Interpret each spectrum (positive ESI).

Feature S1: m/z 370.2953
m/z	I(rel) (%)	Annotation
328.0818	100
327.0783	16
234.0398	6
233.0365	4
227.1280	66	C12H19O4+ (C9H21N lost)
165.0912	38	C10H13O2+
147.0805	3
139.0755	5	C8H11O2+
133.0860	13
121.0649	51	C8H9O+
95.0492	3
93.0699	7	C7H9+
89.0598	19
85.1013	15	C6H13+
Result: Likely formula C21H36O4 ([M+NH4]+, ion C21H40NO4+). Class: Phenol ethers. RT = 10.6 min.
Possible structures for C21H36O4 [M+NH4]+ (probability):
  CCCCCCC(C)(C)c1ccc(OCCOCCOCCO)cc1, p=0.29
  other, p=0.71

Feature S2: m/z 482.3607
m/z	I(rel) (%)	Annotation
482.3611	20	C24H53NO6P+ precursor
184.0735	13	C5H15NO4P+
124.9999	5	C2H6O4P+
104.1071	100	C5H14NO+
86.0966	9	C5H12N+
Result: Likely the lipid LPC O-16:0 (C24H52NO6P, [M+H]+). RT = 10.2 min

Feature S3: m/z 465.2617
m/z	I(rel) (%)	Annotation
447.2506	12	C22H40O7P+ (H2O lost)
311.2584	100	C19H35O3+ (C3H7O5P lost)
237.2215	6	C16H29O+
155.0105	44	C3H8O5P+
135.1169	10	C10H15+
121.1012	14	C9H13+
109.1013	7	C8H13+
107.0856	7	C8H11+
98.9843	15	H4O4P+
97.1013	8	C7H13+
95.0856	14	C7H11+
93.0700	7	C7H9+
83.0857	12	C6H11+
81.0701	16	C6H9+
Result: Ion formula probably C22H42O8P+. Class: Glycerophospholipids. RT = 10.3 min

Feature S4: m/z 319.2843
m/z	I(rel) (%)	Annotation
301.2155	22
287.2003	26
171.1167	21
151.0967	84	C6H15O4+ (C12H24 lost)
145.1013	25
133.1010	25	C10H13+ (C8H26O4 lost)
133.0861	21
121.1014	21	C9H13+ (C9H26O4 lost)
119.0857	22	C9H11+
109.1014	30	C8H13+
107.0855	31	C8H11+
95.0857	28	C7H11+
89.0598	100
85.1014	39	C6H13+
Result: [M+H]+ of C18H38O4; probably Triethylene Glycol Monododecyl Ether, CCCCCCCCCCCCOCCOCCOCCO or a near isomer. Class: Organooxygen compounds. This scan alone may not settle the call. RT = 10.6 min.
Possible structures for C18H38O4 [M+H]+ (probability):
  Triethylene Glycol Monododecyl Ether, CCCCCCCCCCCCOCCOCCOCCO, p=0.74
  other, p=0.26

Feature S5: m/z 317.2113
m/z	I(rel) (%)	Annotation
299.2258	56
149.0962	34	C10H13O+ (C10H16O2 lost)
131.0856	31	C10H11+ (C10H18O3 lost)
129.0547	36	C6H9O3+ (C14H20 lost)
119.0856	39	C9H11+ (C11H18O3 lost)
111.0441	56	C6H7O2+
106.0863	73
101.0598	37	C5H9O2+
97.0649	100	C6H9O+
93.0700	60	C7H9+
91.0543	37	C7H7+
88.0758	32
81.0701	42	C6H9+
79.0545	42	C6H7+
Result: Likely formula C20H28O3 ([M+H]+, ion C20H29O3+). RT = 10.2 min

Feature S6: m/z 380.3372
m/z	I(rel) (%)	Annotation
195.1228	100	C8H19O5+ (C12H27N lost)
177.1123	8
151.0966	7	C6H15O4+
133.0860	40
107.0703	5	C4H11O3+
89.0598	66
85.1013	3
Result: [M+NH4]+ of C20H42O5; a weak lead is 3,6,9,12-Tetraoxatetracosan-1-ol, CCCCCCCCCCCCOCCOCCOCCOCCO or something close to it. RT = 10.5 min.
Possible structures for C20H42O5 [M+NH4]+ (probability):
  3,6,9,12-Tetraoxatetracosan-1-ol, CCCCCCCCCCCCOCCOCCOCCOCCO, p=0.69
  2-[2-[2-(2-dodecan-2-yloxyethoxy)ethoxy]ethoxy]ethanol, CCCCCCCCCCC(C)OCCOCCOCCOCCO, p=0.09
  2-[2-[2-(2-dodecan-3-yloxyethoxy)ethoxy]ethoxy]ethanol, CCCCCCCCCC(CC)OCCOCCOCCOCCO, p=0.06
  other, p=0.16

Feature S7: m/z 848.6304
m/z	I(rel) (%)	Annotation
233.1747	15	C12H25O4+
225.1279	6	C16H17O+
175.1330	41	C9H19O3+
157.1224	6	C9H17O2+
133.0861	10	C6H13O3+
117.0911	100	C6H13O2+
115.0755	32	C6H11O2+
105.0700	22	C8H9+
101.0962	7	C6H13O+
99.0806	11	C6H11O+
97.0649	9	C6H9O+
89.0598	12	C4H9O2+ (*COC(C)CO)
87.0442	9	C4H7O2+
81.0700	6	C6H9+
Result: Likely CC(O)COC(C)COC(C)COC(C)COC(C)COC(C)COC(C)COC(C)COC(C)COC(C)COC(C)COC(C)COC(C)COC(C)CO (C42H86O15, [M+NH4]+). Class: Organooxygen compounds. RT = 10.3 min.
Possible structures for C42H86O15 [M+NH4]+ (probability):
  CC(O)COC(C)COC(C)COC(C)COC(C)COC(C)COC(C)COC(C)COC(C)COC(C)COC(C)COC(C)COC(C)COC(C)CO, p=0.73
  OCCCOCCCOCCCOCCCOCCCOCCCOCCCOCCCOCCCOCCCOCCCOCCCOCCCOCCCO, p=0.05
  other, p=0.22

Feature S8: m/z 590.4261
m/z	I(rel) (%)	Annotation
573.4028	17
447.2569	9
291.2321	41	C19H31O2+
247.2056	23	C17H27O+
209.1173	8	C12H17O3+
177.1125	23
165.0912	19	C10H13O2+
149.0965	12	C10H13O+
147.0807	14	C10H11O+
133.0860	77
121.0649	26	C8H9O+
89.0598	100
87.0442	11	C4H7O2+
85.1014	18	C6H13+
Result: [M+NH4]+ of C31H56O9; a weak lead is CCCCCCCCCc1ccc(OCCOCCOCCOCCOCCOCCOCCOCCO)cc1 or something close to it. Class: Phenol ethers. RT = 10.6 min.
Possible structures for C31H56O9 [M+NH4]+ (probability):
  CCCCCCCCCc1ccc(OCCOCCOCCOCCOCCOCCOCCOCCO)cc1, p=0.30
  CCCCCCC(C)(C)c1ccc(OCCOCCOCCOCCOCCOCCOCCOCCO)cc1, p=0.20
  other, p=0.50

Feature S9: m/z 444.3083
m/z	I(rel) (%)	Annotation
399.2510	44	C18H40O7P+ (C2H7N lost)
299.1621	78	C12H28O6P+ (C8H19NO lost)
243.0994	3
225.0889	3
199.0731	100	C6H16O5P+
143.0105	13	C2H8O5P+
124.9999	4	C2H6O4P+
101.0962	21	C6H13O+
98.9842	10	H4O4P+
83.0857	17	C6H11+
Result: Likely formula C20H43O7P ([M+NH4]+, ion C20H47NO7P+). RT = 10.3 min.
Possible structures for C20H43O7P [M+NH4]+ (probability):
  CCCCCCOCCOP(=O)(OCCOCCCC)OCCOCCCC (in silico), p=0.10
  other, p=0.90

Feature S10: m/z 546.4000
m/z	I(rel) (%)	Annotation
529.3738	17	C29H53O8+ (NH3 lost)
403.2331	17	C20H35O8+ (C9H21N lost)
291.2321	37	C19H31O2+
247.2058	27	C17H27O+
209.1170	11	C12H17O3+
177.1125	19
165.0912	26	C10H13O2+
149.0963	11	C10H13O+
147.0805	13	C10H11O+
133.0860	69
121.0649	39	C8H9O+
89.0598	100
87.0442	10	C4H7O2+
85.1014	20	C6H13+
Result: [M+NH4]+ of C29H52O8; a weak lead is CCCCCCCCCc1ccc(OCCOCCOCCOCCOCCOCCOCCO)cc1 or something close to it. Class: Benzene and substituted derivatives. RT = 10.6 min.
Possible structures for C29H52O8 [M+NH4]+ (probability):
  CCCCCCCCCc1ccc(OCCOCCOCCOCCOCCOCCOCCO)cc1, p=0.22
  CCCCCCC(C)(C)c1ccc(OCCOCCOCCOCCOCCOCCOCCO)cc1, p=0.18
  other, p=0.60

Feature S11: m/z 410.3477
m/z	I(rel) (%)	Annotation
393.3213	29	C21H45O6+ (NH3 lost)
309.2787	3
287.2588	2
243.2320	6
239.1490	24	C10H23O6+ (C11H25N lost)
195.1228	6	C8H19O5+
177.1123	10
151.0966	4	C6H15O4+
149.0234	12
133.0860	53
99.1168	3
97.1013	4	C7H13+
89.0598	100
85.1013	23	C6H13+
Result: [M+NH4]+ of C21H44O6; a weak lead is 2-[2-[2-[2-(2-undecoxyethoxy)ethoxy]ethoxy]ethoxy]ethanol, CCCCCCCCCCCOCCOCCOCCOCCOCCO or something close to it. Class: Organooxygen compounds. RT = 10.5 min.
Possible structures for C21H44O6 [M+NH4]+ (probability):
  2-[2-[2-[2-(2-undecoxyethoxy)ethoxy]ethoxy]ethoxy]ethanol, CCCCCCCCCCCOCCOCCOCCOCCOCCO, p=0.65
  CC(C)CCCCCCCCOCCOCCOCCOCCOCCO, p=0.05
  other, p=0.30

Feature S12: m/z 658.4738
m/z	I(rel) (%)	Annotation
343.1310	3
227.2008	100	C14H27O2+
177.1125	3
133.0860	14	C6H13O3+
103.0391	10	C4H7O3+
89.0598	18	C4H9O2+
87.0443	4	C4H7O2+
Result: [M+NH4]+ of C32H64O12; probably CCCCCCCCCCCC(=O)OCCOCCOCCOCCOCCOCCOCCOCCOCCOCCO or a near isomer. Class: Fatty Acyls. RT = 10.4 min.
Possible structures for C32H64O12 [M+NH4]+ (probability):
  CCCCCCCCCCCC(=O)OCCOCCOCCOCCOCCOCCOCCOCCOCCOCCO, p=0.74
  other, p=0.26

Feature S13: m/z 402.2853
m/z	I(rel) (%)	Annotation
297.2067	5	C17H29O4+ (C4H11NO2 lost)
269.1748	5	C15H25O4+ (C6H15NO2 lost)
265.1800	39
245.1749	5	C13H25O4+ (C8H15NO2 lost)
237.1487	25
169.1225	40	C10H17O2+
149.1326	5	C11H17+
141.0911	100	C8H13O2+
121.1013	5	C9H13+
109.0649	11	C7H9O+
107.0855	4	C8H11+
99.0441	8	C5H7O2+
95.0856	10	C7H11+
81.0701	5	C6H9+
Result: Likely formula C21H36O6 ([M+NH4]+, ion C21H40NO6+). RT = 10.5 min

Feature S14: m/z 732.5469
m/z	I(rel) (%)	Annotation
547.3331	8	C24H51O13+ (C12H27N lost)
221.1385	3
177.1124	17	C8H17O4+
175.0969	3
133.0861	68	C6H13O3+
131.0705	4	C6H11O3+
89.0599	100	C4H9O2+
87.0442	12	C4H7O2+
Result: [M+NH4]+ of C36H74O13; a weak lead is CCCCCCCCCCCCOCCOCCOCCOCCOCCOCCOCCOCCOCCOCCOCCOCCO or something close to it. Class: Organooxygen compounds. RT = 10.4 min.
Possible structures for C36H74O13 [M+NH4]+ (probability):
  CCCCCCCCCCCCOCCOCCOCCOCCOCCOCCOCCOCCOCCOCCOCCOCCO, p=0.53
  other, p=0.47

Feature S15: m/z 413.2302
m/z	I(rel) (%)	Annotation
413.2274	33	C18H38O8P+ precursor
313.1413	40	C12H26O7P+ (C6H12O lost)
213.0526	59	C6H14O6P+
156.9898	100	C2H6O6P+
151.0756	33	C9H11O2+
145.1013	48	C11H13+
138.9790	33	C2H4O5P+
131.0858	34	C10H11+
119.0855	42	C9H11+
109.1013	41	C8H13+
107.0855	40	C8H11+
95.0857	45	C7H11+
93.0700	40	C7H9+
81.0701	43	C6H9+
Result: Ion formula probably C18H38O8P+. RT = 10.3 min

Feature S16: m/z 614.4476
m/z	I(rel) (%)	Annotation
227.2009	100	C14H27O2+
177.1123	3
133.0860	11	C6H13O3+
103.0391	8	C4H7O3+
95.0857	2
89.0599	13	C4H9O2+
87.0441	2
Result: [M+NH4]+ of C30H60O11; probably CCCCCCCCCCCC(=O)OCCOCCOCCOCCOCCOCCOCCOCCOCCO or a near isomer. RT = 10.5 min.
Possible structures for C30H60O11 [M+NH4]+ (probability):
  CCCCCCCCCCCC(=O)OCCOCCOCCOCCOCCOCCOCCOCCOCCO, p=0.71
  other, p=0.29

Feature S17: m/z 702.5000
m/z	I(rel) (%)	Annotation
227.2007	100	C14H27O2+
184.0728	5
133.0859	16	C6H13O3+
125.0962	5	C8H13O+
123.0805	5	C8H11O+
121.1011	6	C9H13+
119.0858	7	C9H11+
109.1013	8	C8H13+
109.0649	6	C7H9O+
103.0391	15	C4H7O3+
95.0856	7	C7H11+
93.0699	5	C7H9+
89.0598	25	C4H9O2+
87.0444	7	C4H7O2+
Result: [M+NH4]+ of C34H68O13; a weak lead is CCCCCCCCCCCC(=O)OCCOCCOCCOCCOCCOCCOCCOCCOCCOCCOCCO or something close to it. Class: Fatty Acyls. RT = 10.4 min.
Possible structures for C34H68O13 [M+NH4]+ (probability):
  CCCCCCCCCCCC(=O)OCCOCCOCCOCCOCCOCCOCCOCCOCCOCCOCCO, p=0.34
  other, p=0.66

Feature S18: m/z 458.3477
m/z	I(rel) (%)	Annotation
441.3214	24	C25H45O6+ (NH3 lost)
315.1805	100	C16H27O6+ (C9H21N lost)
291.2321	20
247.2058	20	C17H27O+
227.1277	6	C12H19O4+
209.1174	22	C12H17O3+
177.1125	8
165.0912	52	C10H13O2+
147.0805	11	C10H11O+
133.0860	63
121.0649	80	C8H9O+
93.0699	10	C7H9+
89.0598	81
85.1013	22	C6H13+
Result: [M+NH4]+ of C25H44O6; a weak lead is CCCCCCCCCc1ccc(OCCOCCOCCOCCOCCO)cc1 or something close to it. RT = 10.6 min.
Possible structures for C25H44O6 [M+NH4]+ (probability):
  CCCCCCC(C)(C)c1ccc(OCCOCCOCCOCCOCCO)cc1, p=0.28
  CCCCCCCCCc1ccc(OCCOCCOCCOCCOCCO)cc1, p=0.14
  other, p=0.58

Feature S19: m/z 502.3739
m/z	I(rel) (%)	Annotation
485.3479	32	C27H49O7+ (NH3 lost)
359.2068	50	C18H31O7+ (C9H21N lost)
291.2322	44
247.2058	21	C17H27O+
209.1173	16	C12H17O3+
177.1124	17
165.0912	44	C10H13O2+
149.0963	12	C10H13O+
147.0807	14	C10H11O+
133.0860	73
121.0649	57	C8H9O+
93.0700	9	C7H9+
89.0598	100
85.1013	18	C6H13+
Result: [M+NH4]+ of C27H48O7; a weak lead is CCCCCCCCCc1ccc(OCCOCCOCCOCCOCCOCCO)cc1 or something close to it. RT = 10.6 min.
Possible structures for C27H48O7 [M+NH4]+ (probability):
  CCCCCCC(C)(C)c1ccc(OCCOCCOCCOCCOCCOCCO)cc1, p=0.21
  CCCCCCCCCc1ccc(OCCOCCOCCOCCOCCOCCO)cc1, p=0.14
  other, p=0.65

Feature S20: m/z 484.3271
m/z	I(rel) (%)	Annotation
417.2644	11	C25H37O5+ (CH9NO2 lost)
399.2536	11	C25H35O4+ (CH11NO3 lost)
312.2617	100
311.2581	18	C19H35O3+ (C7H11NO4 lost)
227.1281	11	C12H19O4+
209.1167	9	C12H17O3+
183.1018	15	C10H15O3+
155.0105	13
121.1011	10	C9H13+
117.0911	9	C6H13O2+
109.1013	13	C8H13+
107.0856	9	C8H11+
95.0856	22	C7H11+
81.0701	12	C6H9+
Result: Likely formula C26H42O7 ([M+NH4]+, ion C26H46NO7+). RT = 10.3 min

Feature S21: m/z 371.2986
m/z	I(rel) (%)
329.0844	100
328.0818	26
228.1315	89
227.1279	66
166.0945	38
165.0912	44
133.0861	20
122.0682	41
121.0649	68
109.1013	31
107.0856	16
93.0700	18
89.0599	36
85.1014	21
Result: Likely formula C21H36O4 ([M+NH4]+, ion C21H40NO4+). What was isolated is the M+1 isotope of that ion. RT = 10.6 min

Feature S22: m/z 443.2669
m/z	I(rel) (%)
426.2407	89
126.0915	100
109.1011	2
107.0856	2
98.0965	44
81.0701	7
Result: Mass differences fit NH3 to 426.2407. By mass alone: 126.0915 C7H12NO+, 98.0965 C6H12N+, 81.0701 C6H9+. Tentative formulas, best first: C27H36N2NaO2+ 0.46. RT = 10.6 min

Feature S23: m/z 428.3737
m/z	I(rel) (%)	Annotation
428.3738	53	C25H50NO4+ precursor
309.2791	100	C20H37O2+ (C5H13NO2 lost)
247.2423	8
135.1169	9	C10H15+
121.1013	15	C9H13+
109.1013	7	C8H13+
107.0856	8	C8H11+
99.0442	17	C5H7O2+
97.1013	6	C7H13+
97.0649	6	C6H9O+
95.0856	13	C7H11+
93.0700	7	C7H9+
83.0857	7	C6H11+
81.0701	11	C6H9+
Result: Likely formula C25H50NO4 ([M]+, ion C25H50NO4+). RT = 10.2 min

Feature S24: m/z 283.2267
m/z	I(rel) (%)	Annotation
265.1583	21
241.1590	38
195.0656	25
167.0708	22
161.0961	25
135.0805	100	C9H11O+ (C8H20O2 lost)
123.0806	31	C8H11O+ (C9H20O2 lost)
121.1009	21	C9H13+ (C8H18O3 lost)
119.0858	28	C9H11+ (C8H20O3 lost)
109.1012	24	C8H13+ (C9H18O3 lost)
107.0493	28	C7H7O+ (C10H24O2 lost)
95.0856	36	C7H11+ (C10H20O3 lost)
93.0700	31	C7H9+ (C10H22O3 lost)
81.0700	21	C6H9+
Result: Ion formula probably C17H31O3+. RT = 10.6 min.
Possible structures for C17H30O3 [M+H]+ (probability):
  11-methoxy-3,7,10,11-tetramethyldodeca-2,4-dienoic acid, COC(C)(C)C(C)CCC(C)CC=CC(C)=CC(=O)O, p=0.13
  COC(=O)C=C(C)C=CCC(C)CCCC(C)(C)OC, p=0.13
  methyl 10-ethoxy-3,6,10-trimethylundeca-2,4-dienoate, CCOC(C)(C)CCCC(C)C=CC(C)=CC(=O)OC, p=0.05
  other, p=0.69

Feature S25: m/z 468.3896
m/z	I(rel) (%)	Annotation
283.1754	69	C12H27O7+ (C12H27N lost)
239.1490	4	C10H23O6+
195.1228	5	C8H19O5+
177.1123	19
133.0860	69
89.0598	100
85.1014	2
Result: Likely formula C24H50O7 ([M+NH4]+, ion C24H54NO7+). Class: Organooxygen compounds. RT = 10.5 min.
Possible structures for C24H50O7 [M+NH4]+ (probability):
  Hexaethylene glycol monododecyl ether, CCCCCCCCCCCCOCCOCCOCCOCCOCCOCCO, p=0.29
  CCCCCCCCCCC(C)OCCOCCOCCOCCOCCOCCO (in silico), p=0.05
  other, p=0.66

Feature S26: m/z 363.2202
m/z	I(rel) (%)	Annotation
177.0217	21	C6H9O4S+ (C12H26O lost)
162.0844	5
161.0811	7	C7H13O4+
154.1308	6
144.0738	6
143.0704	9	C7H11O3+
129.0547	8	C6H9O3+
115.0755	8	C6H11O2+
112.0475	10
111.0441	21	C6H7O2+
105.0006	100	C3H5O2S+
101.0598	5	C5H9O2+
85.1013	27	C6H13+
83.0493	5	C5H7O+
Result: Likely formula C18H34O5S ([M+H]+, ion C18H35O5S+). RT = 10.3 min

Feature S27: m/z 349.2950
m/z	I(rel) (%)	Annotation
195.1229	25	C8H19O5+ (C11H22 lost)
151.0968	6	C6H15O4+ (C13H26O lost)
133.1009	8	C10H13+
133.0860	41
121.1013	6	C9H13+
119.0857	8	C9H11+
109.1012	9	C8H13+
107.0856	9	C8H11+
97.0650	7	C6H9O+
95.0855	8	C7H11+
93.0700	7	C7H9+
89.0598	100
85.1014	19	C6H13+
81.0701	8	C6H9+
Result: [M+H]+ of C19H40O5; a weak lead is 2-[2-[2-(2-undecoxyethoxy)ethoxy]ethoxy]ethanol, CCCCCCCCCCCOCCOCCOCCOCCO or something close to it. Class: Organooxygen compounds. RT = 10.5 min.
Possible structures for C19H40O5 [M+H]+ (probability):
  2-[2-[2-(2-undecoxyethoxy)ethoxy]ethoxy]ethanol, CCCCCCCCCCCOCCOCCOCCOCCO, p=0.53
  2-[2-[2-[2-(3-methyldecoxy)ethoxy]ethoxy]ethoxy]ethanol, CCCCCCCC(C)CCOCCOCCOCCOCCO, p=0.05
  other, p=0.42

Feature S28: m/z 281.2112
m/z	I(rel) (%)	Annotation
249.1851	100	C16H25O2+ (CH4O lost)
238.2533	16
135.1169	16	C10H15+ (C7H14O3 lost)
133.1013	32	C10H13+ (C7H16O3 lost)
125.0962	17	C8H13O+ (C9H16O2 lost)
123.0805	62	C8H11O+ (C9H18O2 lost)
121.1012	22	C9H13+ (C8H16O3 lost)
119.0856	16	C9H11+ (C8H18O3 lost)
109.1012	16	C8H13+ (C9H16O3 lost)
107.0856	26	C8H11+ (C9H18O3 lost)
95.0856	50	C7H11+ (C10H18O3 lost)
93.0700	22	C7H9+ (C10H20O3 lost)
81.0701	19	C6H9+
79.0545	15	C6H7+
Result: Tentatively the lipid FA 16:3;O methyl ester (C17H28O3, [M+H]+). RT = 10.5 min

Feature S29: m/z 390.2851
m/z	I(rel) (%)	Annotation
359.2432	16	C19H35O6+ (CH5N lost)
203.1279	35	C10H19O4+ (C10H21NO2 lost)
189.1124	100	C9H17O4+
171.1021	14	C9H15O3+
157.0862	26	C8H13O3+
139.0755	27	C8H11O2+
125.0962	22	C8H13O+
111.0806	38	C7H11O+
109.1013	13	C8H13+
107.0858	11	C8H11+
97.1013	11	C7H13+
95.0856	9	C7H11+
83.0858	30	C6H11+
81.0701	10	C6H9+
Result: Likely formula C20H36O6 ([M+NH4]+, ion C20H40NO6+). RT = 10.6 min

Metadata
Source given for the study: Ocean Environmental Samples
Mass spectrometer: Q Exactive
Method: Q Exactive
Data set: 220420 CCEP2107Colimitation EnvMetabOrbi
Keywords: Ocean
Repository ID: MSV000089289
